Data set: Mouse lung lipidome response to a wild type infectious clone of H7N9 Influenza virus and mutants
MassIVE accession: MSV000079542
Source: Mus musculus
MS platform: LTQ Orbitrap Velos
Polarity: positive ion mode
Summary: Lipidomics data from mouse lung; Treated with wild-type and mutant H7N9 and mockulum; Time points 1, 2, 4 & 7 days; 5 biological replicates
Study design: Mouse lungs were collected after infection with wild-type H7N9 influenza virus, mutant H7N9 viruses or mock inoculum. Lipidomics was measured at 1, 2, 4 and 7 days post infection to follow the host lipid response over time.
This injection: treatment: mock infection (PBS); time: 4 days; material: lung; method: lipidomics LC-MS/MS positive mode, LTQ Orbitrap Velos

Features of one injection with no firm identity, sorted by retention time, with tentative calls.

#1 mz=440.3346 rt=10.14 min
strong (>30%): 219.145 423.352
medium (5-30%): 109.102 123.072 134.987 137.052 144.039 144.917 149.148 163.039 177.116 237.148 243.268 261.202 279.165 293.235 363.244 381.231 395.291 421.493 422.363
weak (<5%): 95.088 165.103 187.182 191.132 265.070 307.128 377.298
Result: Ion formula probably C25H46NO5+. A better scan would help confirm this.

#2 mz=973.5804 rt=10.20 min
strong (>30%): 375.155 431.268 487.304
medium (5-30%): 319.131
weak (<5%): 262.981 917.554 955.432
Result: Ion formula probably C58H87O8P2+. This ion alone may not settle the call.

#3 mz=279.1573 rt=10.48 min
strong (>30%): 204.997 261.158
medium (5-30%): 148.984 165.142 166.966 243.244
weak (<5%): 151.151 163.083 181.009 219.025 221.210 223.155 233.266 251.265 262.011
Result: The ion is C16H23O4+. A better scan would help confirm this. Much of the strong signal is not assigned to this ion.

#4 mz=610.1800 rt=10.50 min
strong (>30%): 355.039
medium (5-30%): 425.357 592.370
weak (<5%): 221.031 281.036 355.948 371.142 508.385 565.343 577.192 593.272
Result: Reads as siloxane background ion. A better scan would help confirm this. Confidence 0.93.

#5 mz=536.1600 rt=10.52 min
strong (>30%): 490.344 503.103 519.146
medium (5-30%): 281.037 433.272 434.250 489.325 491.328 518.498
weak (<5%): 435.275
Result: Reads as siloxane background ion. A better scan would help confirm this. Confidence 0.83.

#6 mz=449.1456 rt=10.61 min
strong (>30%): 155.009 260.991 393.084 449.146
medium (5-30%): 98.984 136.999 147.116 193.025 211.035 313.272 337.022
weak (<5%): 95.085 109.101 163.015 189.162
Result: Precursor loses C4H8 to 393.084. Fragments with one fitting formula: 147.116 C11H15+. Tentative formulas, best first: C19H31O8P2+ (94% of fragment height). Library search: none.

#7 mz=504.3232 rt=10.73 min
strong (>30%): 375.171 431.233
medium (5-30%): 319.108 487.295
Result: Ion formula probably C29H47NO4P+. Confidence 0.59.
Structure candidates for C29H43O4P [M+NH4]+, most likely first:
  CC(C)(C)c1cc2c(c(C(C)(C)C)c1)OP(=O)(O)Oc1c(cc(C(C)(C)C)cc1C(C)(C)C)C2 0.39
  something else 0.61
Assigned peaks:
  m/z 319.108 C17H20O4P+
  m/z 375.171 C21H28O4P+
  m/z 431.233 C25H36O4P+ (C4H11N lost)
  m/z 487.295 C29H44O4P+ (NH3 lost)

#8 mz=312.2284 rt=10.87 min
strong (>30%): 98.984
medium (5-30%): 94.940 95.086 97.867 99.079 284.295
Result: C14H35NO4P+; most likely C14H31O4P as [M+NH4]+. No structure assigned. A better scan would help confirm this. Confidence 0.70.
Assigned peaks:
  m/z 95.086 C7H11+
  m/z 98.984 H4O4P+

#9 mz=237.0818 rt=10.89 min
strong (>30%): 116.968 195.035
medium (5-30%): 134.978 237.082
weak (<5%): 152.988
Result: Likely calcium adduct ion: CaC8H21O3S+. Confidence 0.93.

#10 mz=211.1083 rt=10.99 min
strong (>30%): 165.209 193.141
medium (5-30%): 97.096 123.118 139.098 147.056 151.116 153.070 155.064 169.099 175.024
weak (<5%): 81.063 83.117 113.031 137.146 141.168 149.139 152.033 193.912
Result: Ion formula probably C8H20O4P+. A better scan would help confirm this. Much of the strong signal is not assigned to this ion.

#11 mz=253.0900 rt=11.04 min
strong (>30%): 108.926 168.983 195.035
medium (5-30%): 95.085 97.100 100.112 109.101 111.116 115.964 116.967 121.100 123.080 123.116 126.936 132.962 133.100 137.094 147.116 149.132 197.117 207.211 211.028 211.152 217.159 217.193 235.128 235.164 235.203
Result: Fragments with one fitting formula: 149.132 C11H17+, 147.116 C11H15+, 133.100 C10H13+, 123.116 C9H15+, 123.080 C8H11O+, 121.100 C9H13+, 111.116 C8H15+, 109.101 C8H13+, 97.100 C7H13+, 95.085 C7H11+. No formula scored well. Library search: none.

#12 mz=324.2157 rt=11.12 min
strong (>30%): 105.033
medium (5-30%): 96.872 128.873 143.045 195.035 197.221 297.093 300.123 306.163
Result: Ion formula probably C18H30NO4+. Confidence 0.72.
Assigned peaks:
  m/z 105.033 C7H5O+

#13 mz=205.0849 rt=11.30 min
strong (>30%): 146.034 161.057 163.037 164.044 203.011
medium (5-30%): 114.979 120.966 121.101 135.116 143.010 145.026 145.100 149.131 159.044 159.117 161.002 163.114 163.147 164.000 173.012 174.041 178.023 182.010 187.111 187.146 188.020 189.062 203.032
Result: Ion formula probably C12H13O3+. This spectrum alone may not be enough to confirm it.

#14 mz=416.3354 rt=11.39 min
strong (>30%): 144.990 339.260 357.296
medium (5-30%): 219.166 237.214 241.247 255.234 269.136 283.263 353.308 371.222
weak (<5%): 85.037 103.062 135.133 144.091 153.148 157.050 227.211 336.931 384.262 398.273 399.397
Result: Ion formula probably C23H46NO5+. A better scan would help confirm this. Much of the strong signal is not assigned to this ion.

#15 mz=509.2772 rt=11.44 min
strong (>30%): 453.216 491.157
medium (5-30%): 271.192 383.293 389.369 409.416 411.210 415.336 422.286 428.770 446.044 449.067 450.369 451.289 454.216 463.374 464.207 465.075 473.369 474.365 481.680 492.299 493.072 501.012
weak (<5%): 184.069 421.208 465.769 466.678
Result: Ion formula probably C29H43NaO4P+. This ion alone may not settle the call.

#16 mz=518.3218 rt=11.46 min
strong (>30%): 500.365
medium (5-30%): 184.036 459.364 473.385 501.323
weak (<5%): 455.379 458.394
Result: The ion is C26H49NO7P+. A better scan would help confirm this. Much of the strong signal is not assigned to this ion.

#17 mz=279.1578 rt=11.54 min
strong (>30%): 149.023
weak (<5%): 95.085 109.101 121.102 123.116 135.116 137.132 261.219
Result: C16H23O4+; most likely C16H22O4 as [M+H]+. No structure assigned. Confidence 0.98.
Structure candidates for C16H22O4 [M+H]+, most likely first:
  Dibutyl phthalate, CCCCOC(=O)c1ccccc1C(=O)OCCCC 0.30
  Diisobutyl phthalate, CC(C)COC(=O)c1ccccc1C(=O)OCC(C)C 0.07
  MEHP, CCCCC(CC)COC(=O)c1ccccc1C(=O)O 0.05
  something else 0.58
Assigned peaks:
  m/z 149.023 C8H5O3+

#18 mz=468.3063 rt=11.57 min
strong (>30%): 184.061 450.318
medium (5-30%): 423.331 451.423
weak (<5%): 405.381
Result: The ion is C22H47NO7P+. Much of the strong signal is not assigned to this ion.

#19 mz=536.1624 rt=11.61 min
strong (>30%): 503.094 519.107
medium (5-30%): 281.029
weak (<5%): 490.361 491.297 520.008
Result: Reads as siloxane background ion. A better scan would help confirm this. Confidence 0.93.
